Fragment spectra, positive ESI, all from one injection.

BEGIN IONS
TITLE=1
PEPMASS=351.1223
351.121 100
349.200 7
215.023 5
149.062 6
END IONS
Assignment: Composition C21H19O5+; not identified further. A better scan would help confirm this. It comes off at 381 s.

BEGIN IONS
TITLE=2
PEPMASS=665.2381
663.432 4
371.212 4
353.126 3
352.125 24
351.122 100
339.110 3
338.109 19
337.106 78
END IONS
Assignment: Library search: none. Candidate ion formulas, none certain: C39H37O10+ (score 0.19, explains 91%). It comes off at 383 s.

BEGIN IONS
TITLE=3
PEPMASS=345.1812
345.183 22 C15H31NaO5P+ precursor
289.115 12
164.079 11
163.077 100 C10H11O2+ (loss of C5H20NaO3P)
106.037 6
105.034 89 C7H5O+
95.049 4
END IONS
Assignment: Ion C15H31NaO5P+, likely [M+Na]+ of C15H31O5P; structure open. Class: Organic phosphonic acids and derivatives. A better scan would help confirm this. Estimated probability 0.73. It comes off at 389 s.
Ranked candidates for C15H31O5P [M+Na]+: butyl 3-dibutoxyphosphorylpropanoate, CCCCOC(=O)CCP(=O)(OCCCC)OCCCC 33%; butyl 2-dibutoxyphosphorylpropanoate, CCCCOC(=O)C(C)P(=O)(OCCCC)OCCCC 5%; something else 62%

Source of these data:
Organism or sample type: Homo sapiens
MS platform: maXis
Preparation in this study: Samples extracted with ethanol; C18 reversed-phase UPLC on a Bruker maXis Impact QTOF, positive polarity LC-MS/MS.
Material: oral cavity swab
Clinical group: healthy late preterm infant
Method: C18 RP-UPLC maXis Impact positive mode
Tags: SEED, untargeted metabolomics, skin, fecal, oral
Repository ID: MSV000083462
